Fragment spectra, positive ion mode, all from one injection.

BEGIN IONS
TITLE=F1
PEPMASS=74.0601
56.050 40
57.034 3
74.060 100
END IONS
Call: [M+H]+ of C3H7NO; best candidate, uncertain: Aminoacetone, CC(=O)CN. Observed at 8.3 min. CE 40.
Ranked candidates for C3H7NO [M+H]+: Aminoacetone, CC(=O)CN 0.52 | something else 0.48
Peaks: 74.060 C3H8NO+ (precursor) | 57.034 C3H5O+ (loss of NH3) | 56.050 C3H6N+ (loss of H2O)

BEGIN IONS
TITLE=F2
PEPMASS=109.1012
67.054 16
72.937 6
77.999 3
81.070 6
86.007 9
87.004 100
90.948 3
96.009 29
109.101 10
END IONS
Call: Composition C8H13+; not identified further. This ion alone may not settle the call. Some main peaks are unassigned, so the spectrum may be mixed. Observed at 8.5 min. CE 40.

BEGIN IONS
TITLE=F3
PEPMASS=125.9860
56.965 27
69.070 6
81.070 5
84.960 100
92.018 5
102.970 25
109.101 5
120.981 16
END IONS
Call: Reads as inorganic or metal-containing ion. Observed at 8.4 min. CE 40.

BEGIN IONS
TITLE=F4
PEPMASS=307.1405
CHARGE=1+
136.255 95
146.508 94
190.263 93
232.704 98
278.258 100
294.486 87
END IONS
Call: Composition C17H20N2NaO2+; not identified further. This ion alone may not settle the call. Some main peaks are unassigned, so the spectrum may be mixed. Observed at 8.3 min. CE 40.

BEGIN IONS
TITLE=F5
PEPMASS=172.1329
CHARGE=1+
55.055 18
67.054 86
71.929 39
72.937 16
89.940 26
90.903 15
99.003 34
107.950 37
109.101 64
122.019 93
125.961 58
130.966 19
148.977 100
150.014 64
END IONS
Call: Best ion formula, uncertain: C9H18NO2+. Some main peaks are unassigned, so the spectrum may be mixed. The spectrum may be mixed. Observed at 8.4 min. CE 40.

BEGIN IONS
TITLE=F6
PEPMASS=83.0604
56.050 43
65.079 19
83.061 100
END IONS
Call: C4H7N2+; most likely C4H6N2 as [M+H]+. No structure assigned. A better scan would help confirm this. Observed at 8.3 min. CE 40.
Ranked candidates for C4H6N2 [M+H]+: Fomepizole, Cc1cn[nH]c1 0.34 | 4-methylimidazole, Cc1cnc[nH]1 0.06 | something else 0.60
Peaks: 83.061 C4H7N2+ (precursor) | 56.050 C3H6N+ (loss of HCN)

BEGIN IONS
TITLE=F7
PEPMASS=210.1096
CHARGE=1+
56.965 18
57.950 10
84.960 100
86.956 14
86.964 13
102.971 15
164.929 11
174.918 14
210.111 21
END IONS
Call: Composition C9H17NNaO3+; not identified further. This ion alone may not settle the call. Some main peaks are unassigned, so the spectrum may be mixed. Observed at 8.2 min. CE 40.

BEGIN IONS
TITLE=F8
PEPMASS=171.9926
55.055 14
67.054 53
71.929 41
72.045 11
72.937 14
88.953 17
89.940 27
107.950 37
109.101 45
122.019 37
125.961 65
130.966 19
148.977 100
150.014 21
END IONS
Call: Reads as inorganic or metal-containing ion. Observed at 8.3 min. CE 40.

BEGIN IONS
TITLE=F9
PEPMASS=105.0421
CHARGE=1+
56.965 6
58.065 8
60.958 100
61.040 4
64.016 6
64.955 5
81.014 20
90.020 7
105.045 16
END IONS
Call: Composition C4H6N2Na+; not identified further. This ion alone may not settle the call. Some main peaks are unassigned, so the spectrum may be mixed. The spectrum may be mixed. Observed at 8.5 min. CE 40.

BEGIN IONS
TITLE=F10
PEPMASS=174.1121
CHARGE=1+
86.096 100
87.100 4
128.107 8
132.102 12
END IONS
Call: Tentatively N-acetyl-l-leucine, CC(=O)NC(CC(C)C)C(=O)O or a related isomer (C8H15NO3, [M+H]+). Likely class: Carboxylic acids and derivatives. Observed at 8.3 min. CE 40.
Ranked candidates for C8H15NO3 [M+H]+: N-acetyl-l-leucine, CC(=O)NC(CC(C)C)C(=O)O 0.63 | N-Acetyl-allo-isoleucine, CCC(C)C(NC(C)=O)C(=O)O 0.06 | N-acetyl-d-norleucine, CCCCC(NC(C)=O)C(=O)O 0.06 | something else 0.25
Peaks: 132.102 C6H14NO2+ (loss of C2H2O) | 128.107 C7H14NO+ (loss of CH2O2) | 86.096 C5H12N+ (loss of C3H4O3)

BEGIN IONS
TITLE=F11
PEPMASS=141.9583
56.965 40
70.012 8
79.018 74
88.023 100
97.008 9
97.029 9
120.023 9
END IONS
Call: No confident formula. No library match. Observed at 8.4 min. CE 40.

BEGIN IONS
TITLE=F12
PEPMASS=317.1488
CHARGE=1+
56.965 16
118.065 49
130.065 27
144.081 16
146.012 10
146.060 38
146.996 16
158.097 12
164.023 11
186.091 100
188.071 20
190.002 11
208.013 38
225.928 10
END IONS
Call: No confident formula. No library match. Observed at 8.5 min. CE 40.

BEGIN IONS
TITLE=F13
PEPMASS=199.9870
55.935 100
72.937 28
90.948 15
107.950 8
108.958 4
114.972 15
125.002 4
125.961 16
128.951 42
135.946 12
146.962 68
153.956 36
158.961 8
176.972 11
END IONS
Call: Reads as inorganic or metal-containing ion. Observed at 8.5 min. CE 40.

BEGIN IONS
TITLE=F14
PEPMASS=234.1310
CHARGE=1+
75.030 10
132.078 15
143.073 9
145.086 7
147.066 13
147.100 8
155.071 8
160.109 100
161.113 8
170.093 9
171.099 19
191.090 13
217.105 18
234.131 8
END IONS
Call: Neutral losses: NH3 to 217.105. No confident formula. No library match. Observed at 8.3 min. CE 40.

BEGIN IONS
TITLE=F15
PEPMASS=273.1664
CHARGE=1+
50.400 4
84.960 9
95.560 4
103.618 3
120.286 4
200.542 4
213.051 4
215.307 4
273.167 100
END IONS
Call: Composition C12H26NaO5+; not identified further. This ion alone may not settle the call. Observed at 8.4 min. CE 40.

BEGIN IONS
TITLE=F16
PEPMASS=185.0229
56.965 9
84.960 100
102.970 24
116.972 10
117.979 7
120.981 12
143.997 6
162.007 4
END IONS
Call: Reads as calcium adduct ion (CaC5H9N2O3+). Observed at 8.4 min. CE 40.

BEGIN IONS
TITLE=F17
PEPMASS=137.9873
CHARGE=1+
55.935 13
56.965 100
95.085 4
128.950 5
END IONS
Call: Reads as inorganic or metal-containing ion. Observed at 8.5 min. CE 40.

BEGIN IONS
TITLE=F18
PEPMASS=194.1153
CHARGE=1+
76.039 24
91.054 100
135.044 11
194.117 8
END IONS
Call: Best ion formula, uncertain: C9H17NNaO2+. This ion alone may not settle the call. The spectrum may be mixed. Observed at 8.3 min. CE 40.
Peaks: 194.117 C9H17NNaO2+ (precursor) | 91.054 C7H7+ (loss of C2H10NNaO2) | 76.039 C2H6NO2+ (loss of C7H11Na)

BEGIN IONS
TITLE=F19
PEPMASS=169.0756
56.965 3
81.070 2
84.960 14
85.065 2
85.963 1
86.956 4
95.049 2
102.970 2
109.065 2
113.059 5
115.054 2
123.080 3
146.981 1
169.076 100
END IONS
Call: No confident formula. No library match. Observed at 8.4 min. CE 40.

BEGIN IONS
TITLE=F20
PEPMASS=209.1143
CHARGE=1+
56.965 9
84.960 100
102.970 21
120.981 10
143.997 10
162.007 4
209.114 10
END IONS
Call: Best ion formula, uncertain: C10H18NaO3+. The call may need more than this one scan. Some main peaks are unassigned, so the spectrum may be mixed. Observed at 8.4 min. CE 40.

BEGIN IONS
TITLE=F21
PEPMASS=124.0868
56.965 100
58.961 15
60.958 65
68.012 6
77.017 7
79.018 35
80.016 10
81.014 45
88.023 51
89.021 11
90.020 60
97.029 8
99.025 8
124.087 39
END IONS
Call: Best ion formula, uncertain: C6H10N3+. The call may need more than this one scan. Some main peaks are unassigned, so the spectrum may be mixed. Observed at 8.4 min. CE 40.

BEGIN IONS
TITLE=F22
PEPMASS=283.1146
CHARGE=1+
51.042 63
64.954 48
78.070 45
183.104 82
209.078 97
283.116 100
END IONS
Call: Best ion formula, uncertain: C12H20NaO6+. Observed at 8.5 min. CE 40.

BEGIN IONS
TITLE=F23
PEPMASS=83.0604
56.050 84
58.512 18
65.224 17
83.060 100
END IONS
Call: [M+H]+ of C4H6N2; best candidate, uncertain: Fomepizole, Cc1cn[nH]c1. A better scan would help confirm this. Observed at 8.5 min. CE 40.
Ranked candidates for C4H6N2 [M+H]+: Fomepizole, Cc1cn[nH]c1 0.61 | 4-methylimidazole, Cc1cnc[nH]1 0.04 | 1-Methylimidazole, Cn1ccnc1 0.03 | something else 0.32
Peaks: 83.060 C4H7N2+ (precursor) | 56.050 C3H6N+ (loss of HCN)

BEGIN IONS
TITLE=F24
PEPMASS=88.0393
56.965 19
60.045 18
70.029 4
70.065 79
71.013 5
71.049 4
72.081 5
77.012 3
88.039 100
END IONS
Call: C3H6NO2+; most likely C3H5NO2 as [M+H]+. No structure assigned. Observed at 8.5 min. CE 40.

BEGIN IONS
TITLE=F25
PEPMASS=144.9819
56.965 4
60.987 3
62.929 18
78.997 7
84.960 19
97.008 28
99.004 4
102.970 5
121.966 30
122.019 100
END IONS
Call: Reads as inorganic or metal-containing ion. The spectrum may be mixed. Observed at 8.6 min. CE 40.

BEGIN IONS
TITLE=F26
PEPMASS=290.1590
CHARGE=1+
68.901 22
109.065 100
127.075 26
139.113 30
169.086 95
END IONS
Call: Best ion formula, uncertain: C13H24NO6+. Observed at 8.4 min. CE 40.
Ranked candidates: 5-methoxycarbonyl-7-(2-methylprop-2-enoyloxy)heptanoic acid, C=C(C)C(=O)OCCC(CCCC(=O)O)C(=O)OC as [M+NH4]+ 0.13 | methyl 4-(hydroxymethyl)-4-nitro-5-oxoundecanoate, CCCCCCC(=O)C(CO)(CCC(=O)OC)[N+](=O)[O-] as [M+H]+ 0.03 | something else 0.84
Peaks: 169.086 C9H13O3+ (loss of C4H11NO3) | 139.113 C9H15O+ (loss of C4H9NO5) | 127.075 C7H11O2+ (loss of C6H13NO4) | 109.065 C7H9O+ (loss of C6H15NO5)

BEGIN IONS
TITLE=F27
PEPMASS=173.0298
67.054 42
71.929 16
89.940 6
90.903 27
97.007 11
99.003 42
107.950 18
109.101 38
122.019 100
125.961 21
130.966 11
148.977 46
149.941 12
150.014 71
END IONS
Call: No confident formula. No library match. Observed at 8.4 min. CE 40.

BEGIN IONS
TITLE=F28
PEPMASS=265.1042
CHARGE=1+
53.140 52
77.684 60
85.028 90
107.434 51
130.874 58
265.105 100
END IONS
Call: Best ion formula, uncertain: C12H18NaO5+. This ion alone may not settle the call. Some main peaks are unassigned, so the spectrum may be mixed. Observed at 8.4 min. CE 40.

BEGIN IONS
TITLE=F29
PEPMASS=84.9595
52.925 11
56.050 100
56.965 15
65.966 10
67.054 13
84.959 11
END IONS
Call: Neutral losses: CO to 56.965. No confident formula. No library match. Observed at 8.4 min. CE 40.

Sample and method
Species: Canis lupus familiaris
Acquired on: Thermo Q Exactive Orbitrap
Material: serum
This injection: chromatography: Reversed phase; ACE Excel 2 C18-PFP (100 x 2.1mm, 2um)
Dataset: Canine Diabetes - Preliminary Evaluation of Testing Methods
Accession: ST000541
